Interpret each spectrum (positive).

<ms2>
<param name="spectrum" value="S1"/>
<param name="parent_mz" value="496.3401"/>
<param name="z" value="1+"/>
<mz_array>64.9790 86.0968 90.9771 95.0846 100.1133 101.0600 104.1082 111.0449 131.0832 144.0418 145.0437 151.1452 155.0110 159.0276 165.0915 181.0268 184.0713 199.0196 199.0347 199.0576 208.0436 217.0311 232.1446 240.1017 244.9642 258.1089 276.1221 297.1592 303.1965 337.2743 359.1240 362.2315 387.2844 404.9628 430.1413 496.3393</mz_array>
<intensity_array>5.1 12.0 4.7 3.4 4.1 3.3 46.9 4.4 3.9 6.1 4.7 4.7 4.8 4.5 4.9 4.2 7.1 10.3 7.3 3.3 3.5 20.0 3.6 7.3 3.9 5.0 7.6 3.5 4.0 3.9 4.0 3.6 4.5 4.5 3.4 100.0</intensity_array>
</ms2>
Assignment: Best ion formula, uncertain: C24H51NO7P+.

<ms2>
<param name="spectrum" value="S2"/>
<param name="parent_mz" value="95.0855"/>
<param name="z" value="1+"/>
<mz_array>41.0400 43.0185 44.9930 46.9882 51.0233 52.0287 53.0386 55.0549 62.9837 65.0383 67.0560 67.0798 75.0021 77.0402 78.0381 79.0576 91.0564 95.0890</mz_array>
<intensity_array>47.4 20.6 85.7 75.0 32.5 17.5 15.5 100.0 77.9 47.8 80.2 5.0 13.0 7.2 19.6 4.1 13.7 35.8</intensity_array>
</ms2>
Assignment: Best ion formula, uncertain: C7H11+. The call may need more than this one scan. Some main peaks are unassigned, so the spectrum may be mixed.

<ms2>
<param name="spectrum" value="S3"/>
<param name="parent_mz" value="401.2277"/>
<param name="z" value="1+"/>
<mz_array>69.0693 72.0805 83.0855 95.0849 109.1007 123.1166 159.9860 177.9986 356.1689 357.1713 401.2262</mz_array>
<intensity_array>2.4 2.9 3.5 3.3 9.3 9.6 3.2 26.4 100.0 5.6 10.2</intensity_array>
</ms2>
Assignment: Precursor loses C2H7N to 356.1689. Formula candidates: C19H33N2O7+ 0.56. The first would be C19H32N2O7 as [M+H]+. If C19H33N2O7+: peaks explained: 356.1689 C17H26NO7+, 177.9986 C4H4NO7+, 123.1166 C9H15+, 109.1007 C8H13+.

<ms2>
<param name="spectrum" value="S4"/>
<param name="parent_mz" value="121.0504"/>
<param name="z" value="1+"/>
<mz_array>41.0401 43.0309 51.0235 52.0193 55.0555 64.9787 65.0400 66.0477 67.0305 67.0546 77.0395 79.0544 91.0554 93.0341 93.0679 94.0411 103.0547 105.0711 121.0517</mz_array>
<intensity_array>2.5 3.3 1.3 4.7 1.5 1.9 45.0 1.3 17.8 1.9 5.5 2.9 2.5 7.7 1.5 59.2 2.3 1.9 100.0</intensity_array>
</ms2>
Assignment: Best ion formula, uncertain: C5H5N4+. The call may need more than this one scan.

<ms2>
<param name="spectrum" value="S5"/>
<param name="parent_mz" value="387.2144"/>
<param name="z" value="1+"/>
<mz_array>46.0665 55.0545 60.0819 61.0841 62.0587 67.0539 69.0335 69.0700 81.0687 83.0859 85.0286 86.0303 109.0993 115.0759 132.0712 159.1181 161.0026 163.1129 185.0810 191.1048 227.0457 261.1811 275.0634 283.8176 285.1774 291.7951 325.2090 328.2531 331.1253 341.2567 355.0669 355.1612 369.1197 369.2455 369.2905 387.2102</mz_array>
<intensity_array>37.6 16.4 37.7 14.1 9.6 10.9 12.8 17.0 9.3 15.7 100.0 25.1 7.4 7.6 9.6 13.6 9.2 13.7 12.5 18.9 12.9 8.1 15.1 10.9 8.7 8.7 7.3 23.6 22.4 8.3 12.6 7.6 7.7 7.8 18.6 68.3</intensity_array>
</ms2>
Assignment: By mass alone: 85.0286 C4H5O2+, 83.0859 C6H11+, 69.0700 C5H9+, 69.0335 C4H5O+, 67.0539 C5H7+, 55.0545 C4H7+. Often a marker: 85.0286 (the acylcarnitine marker); isomers are possible.

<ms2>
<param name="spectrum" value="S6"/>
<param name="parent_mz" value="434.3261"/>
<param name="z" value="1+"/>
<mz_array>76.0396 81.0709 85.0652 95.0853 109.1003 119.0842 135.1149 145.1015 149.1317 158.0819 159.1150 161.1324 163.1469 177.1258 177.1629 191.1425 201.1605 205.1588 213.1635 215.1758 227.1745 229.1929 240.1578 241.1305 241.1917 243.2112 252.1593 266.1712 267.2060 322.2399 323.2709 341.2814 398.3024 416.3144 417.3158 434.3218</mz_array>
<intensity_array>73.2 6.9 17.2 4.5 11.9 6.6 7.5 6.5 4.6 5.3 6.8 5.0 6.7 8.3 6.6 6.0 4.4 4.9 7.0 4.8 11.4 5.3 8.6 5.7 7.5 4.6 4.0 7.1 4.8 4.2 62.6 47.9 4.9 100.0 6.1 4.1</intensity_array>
<ann>"C2H6NO2+" "" "C5H9O+" "C7H11+" "C8H13+" "" "" "C11H13+" "C11H17+" "" "" "C12H17+" "C12H19+" "" "C13H21+" "C13H19O+" "" "C14H21O+" "C16H21+" "" "" "" "" "" "" "C18H27+" "C14H22NO3+" "" "" "" "" "" "" "C26H42NO3+ loss of H2O" "" "C26H44NO4+ (precursor)"</ann>
</ms2>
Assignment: Likely Glycolithocholic acid, CC(CCC(=O)NCC(=O)O)C1CCC2C3CCC4CC(O)CCC4(C)C3CCC12C (C26H43NO4, [M+H]+). Likely class: Steroids and steroid derivatives. Confidence 0.82.
Candidates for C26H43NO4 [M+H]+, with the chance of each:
  Glycolithocholic acid, CC(CCC(=O)NCC(=O)O)C1CCC2C3CCC4CC(O)CCC4(C)C3CCC12C (82%)
  not listed (18%)

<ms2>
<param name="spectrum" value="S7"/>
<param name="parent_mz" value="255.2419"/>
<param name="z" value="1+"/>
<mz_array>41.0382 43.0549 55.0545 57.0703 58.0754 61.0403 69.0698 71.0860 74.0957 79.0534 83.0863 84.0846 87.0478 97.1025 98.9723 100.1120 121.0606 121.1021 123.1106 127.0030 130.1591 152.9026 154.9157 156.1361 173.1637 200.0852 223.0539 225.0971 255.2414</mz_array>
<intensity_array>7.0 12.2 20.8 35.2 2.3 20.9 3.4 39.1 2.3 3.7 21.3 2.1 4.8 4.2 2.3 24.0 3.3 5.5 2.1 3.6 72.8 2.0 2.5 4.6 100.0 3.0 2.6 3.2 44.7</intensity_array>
<ann>"C3H5+" "C3H7+" "C4H7+" "C4H9+ (*CCCC)" "" "" "" "C5H11+ (*CCCCC)" "" "" "C6H11+" "" "" "" "" "C6H14N+ (*NC1CCCCC1)" "" "" "" "" "C8H20N+ (*NCCCCCCCC)" "" "" "" "C9H21N2O+ loss of C6H10" "" "" "" "C15H31N2O+ (precursor)"</ann>
</ms2>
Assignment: Likely 1-cyclohexyl-3-octylurea, CCCCCCCCNC(=O)NC1CCCCC1 (C15H30N2O, [M+H]+). Likely class: Organic carbonic acids and derivatives. Confidence 0.76.
Candidates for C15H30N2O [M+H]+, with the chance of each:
  1-cyclohexyl-3-octylurea, CCCCCCCCNC(=O)NC1CCCCC1 (76%)
  not listed (24%)

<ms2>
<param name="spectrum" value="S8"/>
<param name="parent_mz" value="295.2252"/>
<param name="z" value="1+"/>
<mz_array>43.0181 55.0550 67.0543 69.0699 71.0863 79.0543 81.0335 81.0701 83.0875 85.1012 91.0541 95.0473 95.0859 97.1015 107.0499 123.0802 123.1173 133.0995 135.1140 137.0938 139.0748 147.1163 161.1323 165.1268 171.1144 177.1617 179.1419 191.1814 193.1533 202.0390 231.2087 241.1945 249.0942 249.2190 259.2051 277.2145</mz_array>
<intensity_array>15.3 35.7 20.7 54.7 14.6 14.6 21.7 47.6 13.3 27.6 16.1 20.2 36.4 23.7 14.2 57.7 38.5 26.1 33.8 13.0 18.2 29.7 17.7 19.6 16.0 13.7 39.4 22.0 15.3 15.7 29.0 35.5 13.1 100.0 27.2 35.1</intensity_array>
<ann>"C2H3O+" "C4H7+" "C5H7+" "C5H9+" "C5H11+" "C6H7+" "C5H5O+" "C6H9+" "" "C6H13+" "C7H7+" "" "C7H11+" "C7H13+" "C7H7O+" "C8H11O+" "C9H15+" "" "" "" "C8H11O2+" "C11H15+" "C12H17+" "C11H17O+" "" "" "C12H19O+" "" "" "" "" "C18H25+ loss of 3 H2O" "" "" "C18H27O+ loss of 2 H2O" "C18H29O2+ loss of H2O"</ann>
</ms2>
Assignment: Best ion formula, uncertain: C18H31O3+. Confidence 0.86.

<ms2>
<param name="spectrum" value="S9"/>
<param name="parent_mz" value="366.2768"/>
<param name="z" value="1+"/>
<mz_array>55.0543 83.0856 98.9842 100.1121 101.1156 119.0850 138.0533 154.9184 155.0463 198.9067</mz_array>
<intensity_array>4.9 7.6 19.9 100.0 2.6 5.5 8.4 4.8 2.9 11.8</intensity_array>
<ann>"C4H7+" "C6H11+" "H4O4P+" "C6H14N+" "" "C9H11+" "" "" "" ""</ann>
</ms2>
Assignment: Best ion formula, uncertain: C18H41NO4P+. Likely class: Organic phosphoric acids and derivatives. Confidence 0.69.

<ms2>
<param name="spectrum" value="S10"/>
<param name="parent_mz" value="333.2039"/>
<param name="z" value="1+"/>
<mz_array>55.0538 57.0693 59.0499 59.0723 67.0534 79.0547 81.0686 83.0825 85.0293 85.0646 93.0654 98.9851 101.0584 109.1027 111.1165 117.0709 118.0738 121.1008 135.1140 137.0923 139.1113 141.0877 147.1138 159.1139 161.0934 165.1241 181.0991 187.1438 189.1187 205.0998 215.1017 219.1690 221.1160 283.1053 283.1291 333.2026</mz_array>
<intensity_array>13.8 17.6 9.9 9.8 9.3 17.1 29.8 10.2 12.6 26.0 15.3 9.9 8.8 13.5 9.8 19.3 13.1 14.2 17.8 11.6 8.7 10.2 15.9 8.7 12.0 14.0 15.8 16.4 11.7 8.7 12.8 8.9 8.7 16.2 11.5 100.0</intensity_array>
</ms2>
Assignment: By mass alone: 139.1113 C9H15O+, 121.1008 C9H13+, 111.1165 C8H15+, 85.0646 C5H9O+, 79.0547 C6H7+, 67.0534 C5H7+, 57.0693 C4H9+, 55.0538 C4H7+.

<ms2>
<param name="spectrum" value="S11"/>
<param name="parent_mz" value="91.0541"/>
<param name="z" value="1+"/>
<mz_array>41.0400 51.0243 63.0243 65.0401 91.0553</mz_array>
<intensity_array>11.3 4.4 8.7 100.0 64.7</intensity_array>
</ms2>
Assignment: Best ion formula, uncertain: C7H7+. The call may need more than this one scan.

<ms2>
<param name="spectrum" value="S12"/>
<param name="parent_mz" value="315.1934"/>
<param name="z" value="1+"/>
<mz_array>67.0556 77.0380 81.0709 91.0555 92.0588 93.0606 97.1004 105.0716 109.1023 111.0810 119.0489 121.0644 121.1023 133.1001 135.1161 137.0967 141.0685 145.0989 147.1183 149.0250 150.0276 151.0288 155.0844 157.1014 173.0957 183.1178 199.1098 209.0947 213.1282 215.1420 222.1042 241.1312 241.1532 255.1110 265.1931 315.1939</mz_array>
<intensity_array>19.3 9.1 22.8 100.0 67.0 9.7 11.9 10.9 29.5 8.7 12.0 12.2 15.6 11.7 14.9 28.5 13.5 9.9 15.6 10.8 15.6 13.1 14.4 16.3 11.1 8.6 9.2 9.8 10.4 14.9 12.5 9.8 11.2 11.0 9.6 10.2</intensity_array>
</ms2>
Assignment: By mass alone: 135.1161 C10H15+, 121.0644 C8H9O+, 97.1004 C7H13+, 77.0380 C6H5+.

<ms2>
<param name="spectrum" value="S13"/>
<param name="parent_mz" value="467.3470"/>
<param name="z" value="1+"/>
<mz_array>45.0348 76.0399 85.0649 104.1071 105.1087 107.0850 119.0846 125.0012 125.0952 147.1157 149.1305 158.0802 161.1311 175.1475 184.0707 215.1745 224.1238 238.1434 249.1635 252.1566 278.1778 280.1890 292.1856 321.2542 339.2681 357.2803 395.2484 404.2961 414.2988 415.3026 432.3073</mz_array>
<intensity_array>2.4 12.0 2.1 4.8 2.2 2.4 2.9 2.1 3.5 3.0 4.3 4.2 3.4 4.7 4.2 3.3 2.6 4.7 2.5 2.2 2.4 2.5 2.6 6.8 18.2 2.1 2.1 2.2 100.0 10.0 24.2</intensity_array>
<ann>"" "C2H6NO2+" "" "C5H14NO+" "" "" "" "" "" "" "" "C7H12NO3+" "" "C13H19+" "" "" "" "C13H20NO3+" "" "" "" "" "" "C19H33N2O2+" "C24H35O+" "" "" "" "C26H40NO3+ loss of 2 H2O + NH3" "" ""</ann>
</ms2>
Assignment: Likely Glycoursodeoxycholic acid, CC(CCC(=O)NCC(=O)O)C1CCC2C3C(O)CC4CC(O)CCC4(C)C3CCC12C or a close isomer (C26H43NO5, [M+NH4]+). Likely class: Steroids and steroid derivatives. Confidence 0.79.

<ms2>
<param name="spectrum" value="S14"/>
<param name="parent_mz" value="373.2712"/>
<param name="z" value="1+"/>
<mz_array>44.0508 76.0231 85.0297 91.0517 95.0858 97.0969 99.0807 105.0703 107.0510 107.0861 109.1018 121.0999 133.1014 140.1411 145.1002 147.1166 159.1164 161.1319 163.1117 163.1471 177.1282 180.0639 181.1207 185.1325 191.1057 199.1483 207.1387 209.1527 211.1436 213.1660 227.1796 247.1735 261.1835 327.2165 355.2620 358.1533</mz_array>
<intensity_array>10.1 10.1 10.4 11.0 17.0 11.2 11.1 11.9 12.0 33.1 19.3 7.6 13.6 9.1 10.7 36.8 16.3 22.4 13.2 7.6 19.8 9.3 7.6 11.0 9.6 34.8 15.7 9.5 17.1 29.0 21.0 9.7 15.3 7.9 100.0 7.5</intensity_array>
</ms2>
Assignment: By mass alone: 163.1471 C12H19+, 163.1117 C11H15O+, 161.1319 C12H17+, 159.1164 C12H15+, 147.1166 C11H15+, 145.1002 C11H13+, 133.1014 C10H13+, 99.0807 C6H11O+, 95.0858 C7H11+.

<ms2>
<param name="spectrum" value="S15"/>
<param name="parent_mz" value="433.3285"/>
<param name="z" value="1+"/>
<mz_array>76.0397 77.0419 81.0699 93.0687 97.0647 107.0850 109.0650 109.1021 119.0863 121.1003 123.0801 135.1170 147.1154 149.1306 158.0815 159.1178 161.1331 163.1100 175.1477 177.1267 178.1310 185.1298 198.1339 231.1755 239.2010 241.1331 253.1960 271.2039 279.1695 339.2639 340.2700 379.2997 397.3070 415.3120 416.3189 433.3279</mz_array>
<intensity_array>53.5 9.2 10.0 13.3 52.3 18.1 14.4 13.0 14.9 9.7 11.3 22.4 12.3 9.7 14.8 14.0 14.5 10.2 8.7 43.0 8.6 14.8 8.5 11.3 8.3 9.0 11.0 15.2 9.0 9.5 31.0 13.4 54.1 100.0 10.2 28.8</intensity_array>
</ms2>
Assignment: Precursor loses 2 H2O to 397.3070. By mass alone: 158.0815 C7H12NO3+, 135.1170 C10H15+, 123.0801 C8H11O+, 121.1003 C9H13+, 109.0650 C7H9O+, 107.0850 C8H11+, 97.0647 C6H9O+, 81.0699 C6H9+, 76.0397 C2H6NO2+.

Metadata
Species: Homo sapiens
MS platform: 6545 Q-TOF LC/MS
Title: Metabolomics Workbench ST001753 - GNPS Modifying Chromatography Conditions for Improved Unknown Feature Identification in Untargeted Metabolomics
Keywords: GNPS
